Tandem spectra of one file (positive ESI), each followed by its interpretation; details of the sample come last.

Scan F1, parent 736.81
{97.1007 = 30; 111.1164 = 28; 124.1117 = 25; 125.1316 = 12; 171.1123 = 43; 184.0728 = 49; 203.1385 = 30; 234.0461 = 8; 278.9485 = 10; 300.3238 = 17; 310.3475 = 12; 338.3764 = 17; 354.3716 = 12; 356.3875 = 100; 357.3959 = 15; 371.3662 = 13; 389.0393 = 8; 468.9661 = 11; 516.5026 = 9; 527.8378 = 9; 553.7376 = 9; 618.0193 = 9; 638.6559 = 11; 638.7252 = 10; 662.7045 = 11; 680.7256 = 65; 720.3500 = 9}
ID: Small ions: 125.1316 C9H17+, 124.1117 C8H14N+, 111.1164 C8H15+, 97.1007 C7H13+. Eluted at 73.0 min.

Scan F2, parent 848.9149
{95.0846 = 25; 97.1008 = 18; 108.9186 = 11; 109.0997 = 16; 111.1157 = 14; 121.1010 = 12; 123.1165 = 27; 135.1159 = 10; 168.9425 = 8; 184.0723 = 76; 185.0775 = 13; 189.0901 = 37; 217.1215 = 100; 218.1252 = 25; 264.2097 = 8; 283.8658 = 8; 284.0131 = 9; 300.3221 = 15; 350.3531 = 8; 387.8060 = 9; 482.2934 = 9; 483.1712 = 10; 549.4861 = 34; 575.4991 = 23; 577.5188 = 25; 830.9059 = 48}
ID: Small ions: 135.1159 C10H15+, 123.1165 C9H15+, 121.1010 C9H13+, 111.1157 C8H15+, 97.1008 C7H13+, 95.0846 C7H11+. Eluted at 73.1 min.

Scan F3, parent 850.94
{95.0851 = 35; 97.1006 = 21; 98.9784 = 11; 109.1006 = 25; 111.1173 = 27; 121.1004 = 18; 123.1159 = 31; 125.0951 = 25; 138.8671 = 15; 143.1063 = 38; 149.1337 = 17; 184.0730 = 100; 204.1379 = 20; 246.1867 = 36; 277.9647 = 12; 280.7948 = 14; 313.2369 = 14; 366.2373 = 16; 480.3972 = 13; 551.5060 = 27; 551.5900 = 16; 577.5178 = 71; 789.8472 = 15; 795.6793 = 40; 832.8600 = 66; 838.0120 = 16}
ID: Small ions: 143.1063 C8H15O2+, 123.1159 C9H15+, 121.1004 C9H13+, 111.1173 C8H15+, 109.1006 C8H13+, 97.1006 C7H13+, 95.0851 C7H11+. Eluted at 73.2 min.

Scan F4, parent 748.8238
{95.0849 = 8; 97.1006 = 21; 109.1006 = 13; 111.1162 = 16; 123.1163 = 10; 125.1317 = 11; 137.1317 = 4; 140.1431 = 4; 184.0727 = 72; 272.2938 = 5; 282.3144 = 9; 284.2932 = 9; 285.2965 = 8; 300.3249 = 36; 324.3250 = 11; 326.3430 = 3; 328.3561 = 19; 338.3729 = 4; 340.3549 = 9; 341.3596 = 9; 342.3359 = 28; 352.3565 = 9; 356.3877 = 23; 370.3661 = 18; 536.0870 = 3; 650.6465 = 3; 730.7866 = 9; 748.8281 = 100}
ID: Small ions: 137.1317 C10H17+, 125.1317 C9H17+, 123.1163 C9H15+, 111.1162 C8H15+, 109.1006 C8H13+, 97.1006 C7H13+, 95.0849 C7H11+. Eluted at 73.2 min.

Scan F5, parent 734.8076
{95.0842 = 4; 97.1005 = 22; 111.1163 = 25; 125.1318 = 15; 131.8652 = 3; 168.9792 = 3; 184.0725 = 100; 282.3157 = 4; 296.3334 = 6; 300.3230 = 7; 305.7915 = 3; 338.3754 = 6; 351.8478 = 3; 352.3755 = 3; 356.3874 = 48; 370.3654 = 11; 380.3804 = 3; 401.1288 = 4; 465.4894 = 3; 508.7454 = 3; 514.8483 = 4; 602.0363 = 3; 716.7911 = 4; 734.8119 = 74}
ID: Small ions: 125.1318 C9H17+, 111.1163 C8H15+, 97.1005 C7H13+. Eluted at 73.3 min.

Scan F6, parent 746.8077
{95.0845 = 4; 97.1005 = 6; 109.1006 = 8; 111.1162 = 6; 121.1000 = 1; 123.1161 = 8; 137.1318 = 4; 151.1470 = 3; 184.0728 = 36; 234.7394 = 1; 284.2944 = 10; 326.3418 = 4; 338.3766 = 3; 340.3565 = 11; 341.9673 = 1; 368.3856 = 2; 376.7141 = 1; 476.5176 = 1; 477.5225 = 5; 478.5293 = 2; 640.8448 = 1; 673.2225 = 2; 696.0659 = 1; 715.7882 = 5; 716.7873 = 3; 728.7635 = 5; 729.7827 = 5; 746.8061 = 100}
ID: Small ions: 151.1470 C11H19+, 137.1318 C10H17+, 123.1161 C9H15+, 111.1162 C8H15+, 109.1006 C8H13+, 97.1005 C7H13+, 95.0845 C7H11+. Eluted at 73.4 min.

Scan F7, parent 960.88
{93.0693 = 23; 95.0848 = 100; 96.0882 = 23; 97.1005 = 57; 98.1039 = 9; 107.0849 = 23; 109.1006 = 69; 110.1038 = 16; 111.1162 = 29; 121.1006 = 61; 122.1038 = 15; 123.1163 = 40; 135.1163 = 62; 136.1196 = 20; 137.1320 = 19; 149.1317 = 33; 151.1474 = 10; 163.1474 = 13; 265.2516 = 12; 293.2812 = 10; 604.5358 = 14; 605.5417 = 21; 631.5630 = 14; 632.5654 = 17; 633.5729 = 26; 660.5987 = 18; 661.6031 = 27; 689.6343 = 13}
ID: Tentative composition C61H116NO6+. What was isolated is the M+2 isotope of that ion. Eluted at 73.5 min.

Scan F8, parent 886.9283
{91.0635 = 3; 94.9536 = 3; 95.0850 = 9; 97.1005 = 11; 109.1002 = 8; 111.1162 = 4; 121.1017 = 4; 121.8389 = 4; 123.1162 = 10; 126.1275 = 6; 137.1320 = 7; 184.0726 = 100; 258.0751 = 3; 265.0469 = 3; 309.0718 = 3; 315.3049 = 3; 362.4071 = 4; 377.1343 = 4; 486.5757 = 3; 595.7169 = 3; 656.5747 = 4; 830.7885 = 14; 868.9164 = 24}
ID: Small ions: 137.1320 C10H17+, 126.1275 C8H16N+, 123.1162 C9H15+, 109.1002 C8H13+, 97.1005 C7H13+, 95.0850 C7H11+. Eluted at 73.5 min.

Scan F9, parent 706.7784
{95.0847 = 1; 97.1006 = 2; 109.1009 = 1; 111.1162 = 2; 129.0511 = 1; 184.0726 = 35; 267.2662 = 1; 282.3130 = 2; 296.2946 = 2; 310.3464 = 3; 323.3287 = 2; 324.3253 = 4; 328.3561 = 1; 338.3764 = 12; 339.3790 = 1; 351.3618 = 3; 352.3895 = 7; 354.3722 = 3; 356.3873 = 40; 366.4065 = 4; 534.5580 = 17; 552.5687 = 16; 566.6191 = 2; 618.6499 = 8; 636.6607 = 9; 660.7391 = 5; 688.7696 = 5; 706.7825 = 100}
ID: Small ions: 111.1162 C8H15+, 97.1006 C7H13+. Eluted at 73.6 min.

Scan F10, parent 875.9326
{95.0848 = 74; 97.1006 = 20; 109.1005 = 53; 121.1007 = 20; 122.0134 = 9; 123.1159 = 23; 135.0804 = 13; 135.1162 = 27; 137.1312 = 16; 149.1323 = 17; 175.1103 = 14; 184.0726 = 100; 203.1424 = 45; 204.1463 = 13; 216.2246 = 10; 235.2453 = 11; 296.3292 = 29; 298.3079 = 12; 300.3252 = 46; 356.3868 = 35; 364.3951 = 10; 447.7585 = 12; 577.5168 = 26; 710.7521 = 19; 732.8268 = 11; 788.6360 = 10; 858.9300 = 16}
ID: Small ions: 149.1323 C11H17+, 137.1312 C10H17+, 135.1162 C10H15+, 135.0804 C9H11O+, 123.1159 C9H15+, 121.1007 C9H13+, 109.1005 C8H13+, 97.1006 C7H13+, 95.0848 C7H11+. Eluted at 73.6 min.

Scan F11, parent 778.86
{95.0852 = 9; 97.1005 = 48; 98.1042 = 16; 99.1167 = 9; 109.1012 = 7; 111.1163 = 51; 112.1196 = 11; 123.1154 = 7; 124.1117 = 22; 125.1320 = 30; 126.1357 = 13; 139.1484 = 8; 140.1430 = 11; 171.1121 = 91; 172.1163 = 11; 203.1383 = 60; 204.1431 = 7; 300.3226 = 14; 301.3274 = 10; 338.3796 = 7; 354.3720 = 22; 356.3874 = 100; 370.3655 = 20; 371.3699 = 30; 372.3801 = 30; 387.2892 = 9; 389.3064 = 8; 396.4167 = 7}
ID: Small ions: 140.1430 C9H18N+, 139.1484 C10H19+, 125.1320 C9H17+, 124.1117 C8H14N+, 123.1154 C9H15+, 111.1163 C8H15+, 109.1012 C8H13+, 99.1167 C7H15+, 97.1005 C7H13+, 95.0852 C7H11+. Eluted at 73.6 min.

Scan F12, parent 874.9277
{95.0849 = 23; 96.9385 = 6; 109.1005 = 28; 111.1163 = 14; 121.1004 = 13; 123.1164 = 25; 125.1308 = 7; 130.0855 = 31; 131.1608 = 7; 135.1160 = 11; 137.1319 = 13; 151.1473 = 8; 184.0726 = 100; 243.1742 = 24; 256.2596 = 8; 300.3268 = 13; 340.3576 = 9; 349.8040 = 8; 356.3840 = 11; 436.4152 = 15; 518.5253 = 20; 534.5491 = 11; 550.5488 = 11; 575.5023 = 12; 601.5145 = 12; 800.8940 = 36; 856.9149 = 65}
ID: Small ions: 151.1473 C11H19+, 137.1319 C10H17+, 135.1160 C10H15+, 123.1164 C9H15+, 121.1004 C9H13+, 111.1163 C8H15+, 109.1005 C8H13+, 95.0849 C7H11+. Eluted at 73.7 min.

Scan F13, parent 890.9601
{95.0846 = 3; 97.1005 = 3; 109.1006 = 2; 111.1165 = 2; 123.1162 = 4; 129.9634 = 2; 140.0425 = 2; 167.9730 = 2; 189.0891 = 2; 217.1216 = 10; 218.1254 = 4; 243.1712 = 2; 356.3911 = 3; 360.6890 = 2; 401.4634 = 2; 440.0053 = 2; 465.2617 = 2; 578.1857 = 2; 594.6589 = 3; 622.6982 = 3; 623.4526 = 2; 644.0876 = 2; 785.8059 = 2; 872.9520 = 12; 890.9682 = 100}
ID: Small ions: 123.1162 C9H15+, 111.1165 C8H15+, 109.1006 C8H13+, 97.1005 C7H13+, 95.0846 C7H11+. Eluted at 73.8 min.

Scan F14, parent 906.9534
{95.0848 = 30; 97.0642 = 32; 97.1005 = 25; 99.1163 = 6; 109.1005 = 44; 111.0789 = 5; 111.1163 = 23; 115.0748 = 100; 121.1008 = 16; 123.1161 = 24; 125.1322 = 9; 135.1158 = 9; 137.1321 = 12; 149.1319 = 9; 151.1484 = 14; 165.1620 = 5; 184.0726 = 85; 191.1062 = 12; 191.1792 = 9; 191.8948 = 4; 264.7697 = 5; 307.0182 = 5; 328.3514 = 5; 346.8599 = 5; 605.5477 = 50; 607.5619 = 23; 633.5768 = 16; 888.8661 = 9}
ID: Small ions: 151.1484 C11H19+, 149.1319 C11H17+, 137.1321 C10H17+, 135.1158 C10H15+, 125.1322 C9H17+, 123.1161 C9H15+, 121.1008 C9H13+, 111.1163 C8H15+, 109.1005 C8H13+, 99.1163 C7H15+, 97.1005 C7H13+, 95.0848 C7H11+. Eluted at 73.8 min.

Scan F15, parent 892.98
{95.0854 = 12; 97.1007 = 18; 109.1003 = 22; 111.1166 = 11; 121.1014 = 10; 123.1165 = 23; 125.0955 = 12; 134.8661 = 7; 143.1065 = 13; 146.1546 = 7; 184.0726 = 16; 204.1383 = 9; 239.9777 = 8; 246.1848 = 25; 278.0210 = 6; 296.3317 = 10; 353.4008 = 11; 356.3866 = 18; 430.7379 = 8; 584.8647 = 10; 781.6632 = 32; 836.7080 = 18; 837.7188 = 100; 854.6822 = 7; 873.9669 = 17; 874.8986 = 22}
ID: Small ions: 143.1065 C8H15O2+, 123.1165 C9H15+, 121.1014 C9H13+, 111.1166 C8H15+, 109.1003 C8H13+, 97.1007 C7H13+, 95.0854 C7H11+. Eluted at 73.8 min.

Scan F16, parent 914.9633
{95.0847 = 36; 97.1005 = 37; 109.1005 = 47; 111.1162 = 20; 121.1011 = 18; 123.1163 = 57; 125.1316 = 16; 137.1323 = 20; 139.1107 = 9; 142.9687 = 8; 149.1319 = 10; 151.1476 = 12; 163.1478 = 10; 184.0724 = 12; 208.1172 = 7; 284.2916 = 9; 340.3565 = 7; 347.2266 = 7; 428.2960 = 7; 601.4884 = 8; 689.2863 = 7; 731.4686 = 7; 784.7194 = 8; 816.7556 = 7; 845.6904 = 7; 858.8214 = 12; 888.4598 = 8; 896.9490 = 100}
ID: Small ions: 163.1478 C12H19+, 151.1476 C11H19+, 149.1319 C11H17+, 137.1323 C10H17+, 125.1316 C9H17+, 123.1163 C9H15+, 121.1011 C9H13+, 111.1162 C8H15+, 109.1005 C8H13+, 97.1005 C7H13+, 95.0847 C7H11+. Eluted at 73.9 min.

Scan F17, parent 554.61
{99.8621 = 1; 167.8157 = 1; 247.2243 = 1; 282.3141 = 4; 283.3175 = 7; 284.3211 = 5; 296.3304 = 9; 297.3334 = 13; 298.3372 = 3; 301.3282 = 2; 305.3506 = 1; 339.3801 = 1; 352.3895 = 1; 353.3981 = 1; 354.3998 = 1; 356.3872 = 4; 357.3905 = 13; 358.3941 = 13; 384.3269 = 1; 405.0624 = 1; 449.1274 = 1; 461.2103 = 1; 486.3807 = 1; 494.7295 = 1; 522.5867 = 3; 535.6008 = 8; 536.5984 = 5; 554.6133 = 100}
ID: No confident match or formula. Eluted at 74.0 min.

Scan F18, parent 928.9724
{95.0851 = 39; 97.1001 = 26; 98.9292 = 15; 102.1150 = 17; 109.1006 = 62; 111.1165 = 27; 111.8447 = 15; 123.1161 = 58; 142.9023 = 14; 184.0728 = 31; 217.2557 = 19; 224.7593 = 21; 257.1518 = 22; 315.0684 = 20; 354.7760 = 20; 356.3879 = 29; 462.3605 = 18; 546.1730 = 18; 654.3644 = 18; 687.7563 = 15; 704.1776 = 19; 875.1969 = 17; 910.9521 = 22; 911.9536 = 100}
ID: Small ions: 123.1161 C9H15+, 111.1165 C8H15+, 109.1006 C8H13+, 97.1001 C7H13+, 95.0851 C7H11+. Eluted at 74.0 min.

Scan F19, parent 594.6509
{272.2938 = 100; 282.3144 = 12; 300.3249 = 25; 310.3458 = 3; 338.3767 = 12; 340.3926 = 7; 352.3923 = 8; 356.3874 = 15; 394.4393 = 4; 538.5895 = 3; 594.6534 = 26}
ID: No annotation. Eluted at 74.0 min.

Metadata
Organism or sample type: Homo sapiens
Mass spectrometer: LTQ Orbitrap Velos
Extract: MPLEx chloroform phase (lipids)
Treatment: mock infection
Method: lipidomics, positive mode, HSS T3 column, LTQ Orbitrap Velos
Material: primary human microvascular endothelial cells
Time: 48 h
Data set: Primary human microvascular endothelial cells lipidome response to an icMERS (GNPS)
